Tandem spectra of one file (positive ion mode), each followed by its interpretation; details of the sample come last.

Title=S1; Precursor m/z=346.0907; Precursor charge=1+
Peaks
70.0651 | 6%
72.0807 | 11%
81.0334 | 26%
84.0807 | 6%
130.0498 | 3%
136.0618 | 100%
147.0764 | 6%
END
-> [M+H]+ of C11H16N5O6P; a weak lead is COP(=O)(O)OCC1OC(n2cnc3c(N)ncnc32)CC1O or something close to it. (p = 0.51). Retention time: 64 s.
Assigned peaks: 147.0764 = C5H11N2O3+ loss of C6H6N3O3P; 136.0618 = C5H6N5+; 84.0807 = C5H10N+; 81.0334 = C5H5O+; 72.0807 = C4H10N+; 70.0651 = C4H8N+
Structure candidates for C11H16N5O6P [M+H]+, most likely first: 0.14 COP(=O)(O)OCC1OC(n2cnc3c(N)ncnc32)CC1O; 0.13 COC1CC(n2cnc3c(N)ncnc32)OC1COP(=O)(O)O; 0.73 other

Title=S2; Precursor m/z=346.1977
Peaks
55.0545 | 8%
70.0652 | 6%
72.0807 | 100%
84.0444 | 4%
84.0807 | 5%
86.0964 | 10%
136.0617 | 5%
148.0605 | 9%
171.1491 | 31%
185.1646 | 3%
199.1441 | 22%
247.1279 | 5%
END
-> [M+H]+ of C15H27N3O6; a weak lead is Val-Val-Glu, CC(C)C(N)C(=O)NC(C(=O)NC(CCC(=O)O)C(=O)O)C(C)C or something close to it. (p = 0.52). Retention time: 80 s.
Assigned peaks: 247.1279 = C10H19N2O5+ loss of C5H9NO; 199.1441 = C10H19N2O2+ loss of C5H9NO4; 171.1491 = C9H19N2O+ loss of C6H9NO5; 148.0605 = C5H10NO4+ loss of C10H18N2O2; 86.0964 = C5H12N+; 84.0807 = C5H10N+; 72.0807 = C4H10N+; 70.0652 = C4H8N+; 55.0545 = C4H7+
Structure candidates for C15H27N3O6 [M+H]+, most likely first: 0.42 Val-Val-Glu, CC(C)C(N)C(=O)NC(C(=O)NC(CCC(=O)O)C(=O)O)C(C)C; 0.03 Val-Glu-Val, CC(C)C(N)C(=O)NC(CCC(=O)O)C(=O)NC(C(=O)O)C(C)C; 0.55 other

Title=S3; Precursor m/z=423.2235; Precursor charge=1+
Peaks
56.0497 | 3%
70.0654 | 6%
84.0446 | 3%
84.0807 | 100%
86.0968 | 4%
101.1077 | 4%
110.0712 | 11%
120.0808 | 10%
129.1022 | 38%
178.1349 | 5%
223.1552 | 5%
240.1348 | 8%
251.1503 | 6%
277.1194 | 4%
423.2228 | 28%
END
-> [M+H]+ of C20H30N4O6; a weak lead is glutamylphenylalanyllysine, NCCCCC(NC(=O)C(Cc1ccccc1)NC(=O)C(N)CCC(=O)O)C(=O)O or something close to it. (p = 0.52). Retention time: 103 s.
Assigned peaks: 423.2228 = precursor; 251.1503 = C12H19N4O2+ loss of C8H12O4; 240.1348 = C11H18N3O3+ loss of C9H13NO3; 223.1552 = C11H19N4O+; 129.1022 = C6H13N2O+; 120.0808 = C8H10N+; 110.0712 = C5H8N3+; 84.0807 = C5H10N+; 70.0654 = C4H8N+
Structure candidates for C20H30N4O6 [M+H]+, most likely first: 0.33 glutamylphenylalanyllysine, NCCCCC(NC(=O)C(Cc1ccccc1)NC(=O)C(N)CCC(=O)O)C(=O)O; 0.07 Lys-Glu-Phe, NCCCCC(N)C(=O)NC(CCC(=O)O)C(=O)NC(Cc1ccccc1)C(=O)O; 0.04 Glu-Lys-Phe, NCCCCC(NC(=O)C(N)CCC(=O)O)C(=O)NC(Cc1ccccc1)C(=O)O; 0.56 other

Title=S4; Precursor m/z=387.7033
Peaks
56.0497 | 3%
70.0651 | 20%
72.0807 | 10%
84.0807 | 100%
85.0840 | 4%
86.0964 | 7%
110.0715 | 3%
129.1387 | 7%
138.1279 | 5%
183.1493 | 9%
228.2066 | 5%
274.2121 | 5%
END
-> Low-mass fragments fit 129.1387 C7H17N2+, 86.0964 C5H12N+, 84.0807 C5H10N+, 72.0807 C4H10N+, 70.0651 C4H8N+. Possible markers: 84.0807 (lysine or pipecolate immonium), 70.0651 (proline immonium). No formula scored well. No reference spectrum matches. Retention time: 183 s.

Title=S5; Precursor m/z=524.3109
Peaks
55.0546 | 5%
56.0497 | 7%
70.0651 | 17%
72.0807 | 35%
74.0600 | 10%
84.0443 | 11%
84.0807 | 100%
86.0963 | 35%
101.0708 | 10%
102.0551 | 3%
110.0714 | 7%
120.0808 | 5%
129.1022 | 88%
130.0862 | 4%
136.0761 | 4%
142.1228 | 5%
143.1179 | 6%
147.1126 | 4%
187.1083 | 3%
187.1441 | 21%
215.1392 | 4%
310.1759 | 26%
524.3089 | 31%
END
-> Low-mass fragments fit 143.1179 C7H15N2O+, 142.1228 C8H16NO+, 129.1022 C6H13N2O+, 110.0714 C5H8N3+, 101.0708 C4H9N2O+, 86.0963 C5H12N+, 84.0807 C5H10N+, 84.0443 C4H6NO+, 74.0600 C3H8NO+, 72.0807 C4H10N+, 70.0651 C4H8N+, 56.0497 C3H6N+, 55.0546 C4H7+. Possible markers: 86.0963 (leucine or isoleucine immonium), 84.0807 (lysine or pipecolate immonium), 70.0651 (proline immonium). Ranked ion formulas (unconfirmed): C30H42N3O5+, score 0.27. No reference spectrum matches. Retention time: 193 s.

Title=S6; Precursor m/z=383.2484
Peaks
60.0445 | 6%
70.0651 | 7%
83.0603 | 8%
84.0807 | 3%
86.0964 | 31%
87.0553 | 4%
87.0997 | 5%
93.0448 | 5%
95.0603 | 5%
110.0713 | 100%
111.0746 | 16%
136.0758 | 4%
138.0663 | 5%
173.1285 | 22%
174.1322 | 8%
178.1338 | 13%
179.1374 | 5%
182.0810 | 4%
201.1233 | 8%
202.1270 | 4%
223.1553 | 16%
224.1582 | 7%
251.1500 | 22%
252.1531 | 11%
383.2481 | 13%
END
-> [M+H]+ of C18H31N5O4; a weak lead is CCC(C)C(NC(=O)C(Cc1cnc[nH]1)NC(=O)C(N)CC(C)C)C(=O)O or something close to it. What was isolated is the M+1 isotope of that ion. (p = 0.52). Retention time: 212 s.

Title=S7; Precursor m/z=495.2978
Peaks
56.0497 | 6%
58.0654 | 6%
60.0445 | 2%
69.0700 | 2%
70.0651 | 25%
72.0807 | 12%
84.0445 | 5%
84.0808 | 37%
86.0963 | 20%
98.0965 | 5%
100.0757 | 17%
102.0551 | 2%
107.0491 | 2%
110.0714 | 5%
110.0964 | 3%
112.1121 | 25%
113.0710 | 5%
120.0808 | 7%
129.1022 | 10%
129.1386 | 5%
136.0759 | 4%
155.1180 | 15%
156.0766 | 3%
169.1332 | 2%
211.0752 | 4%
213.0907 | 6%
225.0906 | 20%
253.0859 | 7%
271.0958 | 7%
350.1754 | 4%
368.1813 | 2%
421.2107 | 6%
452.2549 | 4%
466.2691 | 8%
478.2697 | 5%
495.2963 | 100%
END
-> C28H39N4O4+; most likely C28H38N4O4 as [M+H]+. No structure assigned. (p = 0.79). Retention time: 225 s.
Assigned peaks: 495.2963 = precursor; 478.2697 = C28H36N3O4+ loss of NH3; 466.2691 = C27H36N3O4+ loss of CH3N; 452.2549 = C26H34N3O4+ loss of C2H5N; 421.2107 = C25H29N2O4+ loss of C3H10N2; 350.1754 = C22H24NO3+ loss of C6H15N3O; 271.0958 = C16H15O4+; 253.0859 = C16H13O3+; 225.0906 = C15H13O2+; 213.0907 = C14H13O2+; 211.0752 = C14H11O2+; 169.1332 = C9H17N2O+; 156.0766 = C6H10N3O2+; 155.1180 = C8H15N2O+; 136.0759 = C8H10NO+; 129.1386 = C7H17N2+; 129.1022 = C6H13N2O+; 120.0808 = C8H10N+; 113.0710 = C5H9N2O+; 112.1121 = C7H14N+; 110.0964 = C7H12N+; 110.0714 = C5H8N3+; 107.0491 = C7H7O+; 102.0551 = C4H8NO2+; 100.0757 = C5H10NO+; 98.0965 = C6H12N+; 86.0963 = C5H12N+; 84.0808 = C5H10N+; 84.0445 = C4H6NO+; 72.0807 = C4H10N+; 70.0651 = C4H8N+; 69.0700 = C5H9+; 60.0445 = C2H6NO+; 58.0654 = C3H8N+; 56.0497 = C3H6N+
Structure candidates for C28H38N4O4 [M+H]+, most likely first: 0.17 O=C1CC2NCCCNCCCCN(CCCN1)C(=O)CCc1ccc(O)c(c1)Oc1ccc2cc1 (in silico); 0.83 other

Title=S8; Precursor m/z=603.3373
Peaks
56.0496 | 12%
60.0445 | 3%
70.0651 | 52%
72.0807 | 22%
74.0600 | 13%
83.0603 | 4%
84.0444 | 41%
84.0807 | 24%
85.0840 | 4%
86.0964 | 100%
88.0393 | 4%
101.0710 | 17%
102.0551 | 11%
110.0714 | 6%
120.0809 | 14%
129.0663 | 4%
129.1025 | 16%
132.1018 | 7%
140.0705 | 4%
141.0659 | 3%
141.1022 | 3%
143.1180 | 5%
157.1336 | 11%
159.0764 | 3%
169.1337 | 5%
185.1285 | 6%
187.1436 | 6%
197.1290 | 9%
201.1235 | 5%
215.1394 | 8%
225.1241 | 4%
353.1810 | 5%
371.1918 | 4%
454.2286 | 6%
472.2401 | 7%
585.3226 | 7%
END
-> Best ion formula, uncertain: C26H47N6O10+. This ion alone may not settle the call. (p = 0.79). Retention time: 235 s.
Assigned peaks: 585.3226 = C26H45N6O9+ loss of H2O; 472.2401 = C20H34N5O8+ loss of C6H13NO2; 454.2286 = C20H32N5O7+ loss of C6H15NO3; 215.1394 = C10H19N2O3+; 201.1235 = C9H17N2O3+; 197.1290 = C10H17N2O2+; 187.1436 = C9H19N2O2+; 185.1285 = C9H17N2O2+; 169.1337 = C9H17N2O+; 157.1336 = C8H17N2O+; 143.1180 = C7H15N2O+; 132.1018 = C6H14NO2+; 129.1025 = C6H13N2O+; 129.0663 = C5H9N2O2+; 120.0809 = C8H10N+; 110.0714 = C5H8N3+; 102.0551 = C4H8NO2+; 101.0710 = C4H9N2O+; 86.0964 = C5H12N+; 84.0807 = C5H10N+; 84.0444 = C4H6NO+; 83.0603 = C4H7N2+; 74.0600 = C3H8NO+; 72.0807 = C4H10N+; 70.0651 = C4H8N+; 56.0496 = C3H6N+

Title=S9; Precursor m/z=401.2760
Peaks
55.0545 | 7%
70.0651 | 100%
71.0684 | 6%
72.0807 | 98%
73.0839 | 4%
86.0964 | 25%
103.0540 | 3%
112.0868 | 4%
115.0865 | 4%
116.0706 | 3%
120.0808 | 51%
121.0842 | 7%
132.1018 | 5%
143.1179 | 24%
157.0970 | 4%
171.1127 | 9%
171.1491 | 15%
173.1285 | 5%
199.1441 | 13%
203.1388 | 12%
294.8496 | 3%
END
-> C19H37N4O5+; most likely C19H36N4O5 as [M+H]+. No structure assigned. This scan alone may not settle the call. (p = 0.92). Retention time: 239 s.
Assigned peaks: 203.1388 = C9H19N2O3+ loss of C10H18N2O2; 199.1441 = C10H19N2O2+; 173.1285 = C8H17N2O2+; 171.1491 = C9H19N2O+; 171.1127 = C8H15N2O2+; 157.0970 = C7H13N2O2+; 143.1179 = C7H15N2O+; 132.1018 = C6H14NO2+; 120.0808 = C8H10N+; 115.0865 = C5H11N2O+; 112.0868 = C5H10N3+; 86.0964 = C5H12N+; 72.0807 = C4H10N+; 70.0651 = C4H8N+; 55.0545 = C4H7+
Structure candidates for C19H36N4O5 [M+H]+, most likely first: 0.12 CCC(C)C(NC(=O)C(NC(=O)C(N)C(C)C)C(C)C)C(=O)NC(C)C(=O)O; 0.06 CCC(C)C(NC(=O)C(C)NC(=O)C(NC(=O)C(N)C(C)C)C(C)C)C(=O)O (in silico); 0.04 CC(C)CC(NC(=O)C(C)NC(=O)C(NC(=O)C(N)C(C)C)C(C)C)C(=O)O (in silico); 0.78 other

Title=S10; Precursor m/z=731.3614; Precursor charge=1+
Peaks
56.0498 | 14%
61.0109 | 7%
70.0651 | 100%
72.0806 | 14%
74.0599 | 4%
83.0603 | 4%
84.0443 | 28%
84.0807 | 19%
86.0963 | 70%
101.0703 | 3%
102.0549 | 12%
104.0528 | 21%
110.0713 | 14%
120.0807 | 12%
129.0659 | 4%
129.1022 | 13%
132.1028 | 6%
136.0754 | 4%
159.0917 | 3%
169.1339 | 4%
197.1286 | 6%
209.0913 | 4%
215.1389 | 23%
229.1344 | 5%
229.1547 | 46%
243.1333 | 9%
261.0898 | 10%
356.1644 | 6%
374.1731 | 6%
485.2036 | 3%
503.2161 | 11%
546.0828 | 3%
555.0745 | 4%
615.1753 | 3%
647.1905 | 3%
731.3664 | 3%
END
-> Best ion formula, uncertain: C32H55N6O11S+. This ion alone may not settle the call. (p = 0.56). Retention time: 260 s.
Assigned peaks: 731.3664 = precursor; 503.2161 = C21H35N4O8S+; 261.0898 = C10H17N2O4S+; 243.1333 = C11H19N2O4+; 229.1547 = C11H21N2O3+; 229.1344 = C14H17N2O+; 215.1389 = C10H19N2O3+; 197.1286 = C10H17N2O2+; 169.1339 = C9H17N2O+; 132.1028 = C6H14NO2+; 129.1022 = C6H13N2O+; 120.0807 = C8H10N+; 110.0713 = C5H8N3+; 104.0528 = C4H10NS+; 102.0549 = C4H8NO2+; 86.0963 = C5H12N+; 84.0807 = C5H10N+; 84.0443 = C4H6NO+; 83.0603 = C4H7N2+; 72.0806 = C4H10N+; 70.0651 = C4H8N+; 61.0109 = C2H5S+; 56.0498 = C3H6N+

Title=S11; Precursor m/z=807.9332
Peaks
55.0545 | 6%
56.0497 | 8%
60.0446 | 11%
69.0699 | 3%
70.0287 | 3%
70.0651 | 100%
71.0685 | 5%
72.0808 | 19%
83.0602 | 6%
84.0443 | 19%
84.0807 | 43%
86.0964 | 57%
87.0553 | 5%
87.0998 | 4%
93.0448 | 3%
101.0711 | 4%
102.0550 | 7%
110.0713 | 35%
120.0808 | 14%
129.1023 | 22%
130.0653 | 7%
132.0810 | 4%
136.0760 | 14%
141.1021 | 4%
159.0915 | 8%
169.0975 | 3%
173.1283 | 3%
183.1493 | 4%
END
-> Low-mass fragments fit 159.0915 C10H11N2+, 136.0760 C8H10NO+, 130.0653 C9H8N+, 129.1023 C6H13N2O+, 120.0808 C8H10N+, 110.0713 C5H8N3+, 102.0550 C4H8NO2+, 87.0553 C3H7N2O+, 86.0964 C5H12N+, 84.0807 C5H10N+, 84.0443 C4H6NO+, 83.0602 C4H7N2+, 72.0808 C4H10N+, 70.0651 C4H8N+, 60.0446 C2H6NO+, 56.0497 C3H6N+, 55.0545 C4H7+. Possible markers: 110.0713 (histidine immonium), 86.0964 (leucine or isoleucine immonium), 84.0807 (lysine or pipecolate immonium). No formula scored well. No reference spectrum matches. Retention time: 287 s.

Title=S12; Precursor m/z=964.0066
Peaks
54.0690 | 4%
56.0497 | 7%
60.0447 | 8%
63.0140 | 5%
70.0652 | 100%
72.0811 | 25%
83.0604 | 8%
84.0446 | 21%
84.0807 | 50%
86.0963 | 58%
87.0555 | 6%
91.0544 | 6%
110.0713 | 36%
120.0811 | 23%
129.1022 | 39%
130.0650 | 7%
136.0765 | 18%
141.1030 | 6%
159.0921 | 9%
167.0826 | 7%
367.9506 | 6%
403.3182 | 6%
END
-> Low-mass fragments fit 159.0921 C10H11N2+, 130.0650 C9H8N+, 129.1022 C6H13N2O+, 120.0811 C8H10N+, 110.0713 C5H8N3+, 91.0544 C7H7+, 87.0555 C3H7N2O+, 86.0963 C5H12N+, 84.0807 C5H10N+, 84.0446 C4H6NO+, 83.0604 C4H7N2+, 72.0811 C4H10N+, 70.0652 C4H8N+, 60.0447 C2H6NO+, 56.0497 C3H6N+. Possible markers: 120.0811 (phenylalanine immonium), 110.0713 (histidine immonium), 86.0963 (leucine or isoleucine immonium). No formula scored well. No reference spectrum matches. Retention time: 288 s.

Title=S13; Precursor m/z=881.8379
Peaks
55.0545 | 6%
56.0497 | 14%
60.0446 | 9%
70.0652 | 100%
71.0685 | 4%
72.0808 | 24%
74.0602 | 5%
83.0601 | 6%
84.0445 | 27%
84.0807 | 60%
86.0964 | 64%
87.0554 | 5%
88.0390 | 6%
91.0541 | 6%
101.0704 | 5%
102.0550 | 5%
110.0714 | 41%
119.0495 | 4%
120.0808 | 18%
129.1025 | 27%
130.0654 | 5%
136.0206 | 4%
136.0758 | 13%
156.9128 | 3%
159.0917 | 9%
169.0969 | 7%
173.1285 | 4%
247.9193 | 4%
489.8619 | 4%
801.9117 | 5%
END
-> Low-mass fragments fit 169.0969 C8H13N2O2+, 159.0917 C10H11N2+, 136.0758 C8H10NO+, 129.1025 C6H13N2O+, 120.0808 C8H10N+, 110.0714 C5H8N3+, 91.0541 C7H7+, 88.0390 C3H6NO2+, 86.0964 C5H12N+, 84.0807 C5H10N+, 84.0445 C4H6NO+, 83.0601 C4H7N2+, 72.0808 C4H10N+, 70.0652 C4H8N+, 60.0446 C2H6NO+, 56.0497 C3H6N+, 55.0545 C4H7+. Possible markers: 120.0808 (phenylalanine immonium), 110.0714 (histidine immonium), 86.0964 (leucine or isoleucine immonium). No formula scored well. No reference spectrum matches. Retention time: 288 s.

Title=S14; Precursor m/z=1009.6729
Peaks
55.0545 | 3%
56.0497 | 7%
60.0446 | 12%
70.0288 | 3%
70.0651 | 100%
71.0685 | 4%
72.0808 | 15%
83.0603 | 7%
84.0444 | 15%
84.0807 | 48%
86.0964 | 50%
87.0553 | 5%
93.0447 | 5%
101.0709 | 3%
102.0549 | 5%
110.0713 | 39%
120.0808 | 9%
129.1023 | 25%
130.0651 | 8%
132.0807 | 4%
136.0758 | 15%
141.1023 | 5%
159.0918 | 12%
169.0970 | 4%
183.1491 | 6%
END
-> Low-mass fragments fit 159.0918 C10H11N2+, 136.0758 C8H10NO+, 130.0651 C9H8N+, 129.1023 C6H13N2O+, 120.0808 C8H10N+, 110.0713 C5H8N3+, 86.0964 C5H12N+, 84.0807 C5H10N+, 84.0444 C4H6NO+, 83.0603 C4H7N2+, 72.0808 C4H10N+, 70.0651 C4H8N+, 60.0446 C2H6NO+, 56.0497 C3H6N+. Possible markers: 110.0713 (histidine immonium), 86.0964 (leucine or isoleucine immonium), 84.0807 (lysine or pipecolate immonium). No formula scored well. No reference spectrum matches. Retention time: 288 s.

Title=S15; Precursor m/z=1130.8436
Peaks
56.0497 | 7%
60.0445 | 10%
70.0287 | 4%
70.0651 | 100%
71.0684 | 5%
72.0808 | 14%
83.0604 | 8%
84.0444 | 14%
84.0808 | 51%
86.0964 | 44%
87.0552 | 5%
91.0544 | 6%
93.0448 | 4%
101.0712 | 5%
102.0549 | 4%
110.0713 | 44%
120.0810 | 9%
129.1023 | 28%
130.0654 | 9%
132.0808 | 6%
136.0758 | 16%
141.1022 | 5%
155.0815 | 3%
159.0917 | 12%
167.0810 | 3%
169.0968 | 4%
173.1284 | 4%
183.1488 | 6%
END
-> Low-mass fragments fit 159.0917 C10H11N2+, 141.1022 C7H13N2O+, 136.0758 C8H10NO+, 132.0808 C9H10N+, 130.0654 C9H8N+, 129.1023 C6H13N2O+, 120.0810 C8H10N+, 110.0713 C5H8N3+, 91.0544 C7H7+, 87.0552 C3H7N2O+, 86.0964 C5H12N+, 84.0808 C5H10N+, 84.0444 C4H6NO+, 83.0604 C4H7N2+, 72.0808 C4H10N+, 70.0651 C4H8N+, 60.0445 C2H6NO+, 56.0497 C3H6N+. Possible markers: 136.0758 (tyrosine immonium), 110.0713 (histidine immonium), 86.0964 (leucine or isoleucine immonium). No formula scored well. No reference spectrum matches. Retention time: 289 s.

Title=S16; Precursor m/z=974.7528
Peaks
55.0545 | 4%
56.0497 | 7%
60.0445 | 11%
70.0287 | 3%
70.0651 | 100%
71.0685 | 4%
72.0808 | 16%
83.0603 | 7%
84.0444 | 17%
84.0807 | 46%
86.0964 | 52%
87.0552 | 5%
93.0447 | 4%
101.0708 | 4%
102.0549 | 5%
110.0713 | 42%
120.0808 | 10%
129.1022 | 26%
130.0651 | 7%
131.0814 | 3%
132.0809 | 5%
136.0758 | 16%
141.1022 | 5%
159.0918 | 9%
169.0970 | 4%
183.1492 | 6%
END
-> Low-mass fragments fit 159.0918 C10H11N2+, 141.1022 C7H13N2O+, 136.0758 C8H10NO+, 130.0651 C9H8N+, 129.1022 C6H13N2O+, 120.0808 C8H10N+, 110.0713 C5H8N3+, 86.0964 C5H12N+, 84.0807 C5H10N+, 84.0444 C4H6NO+, 83.0603 C4H7N2+, 72.0808 C4H10N+, 70.0651 C4H8N+, 60.0445 C2H6NO+, 56.0497 C3H6N+. Possible markers: 136.0758 (tyrosine immonium), 110.0713 (histidine immonium), 86.0964 (leucine or isoleucine immonium). No formula scored well. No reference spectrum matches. Retention time: 290 s.

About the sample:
Organism: Mus musculus
MS platform: Q Exactive
Run details: extract: 70% methanol; material: cecum
Data set: BAAT knockout mouse metabolome
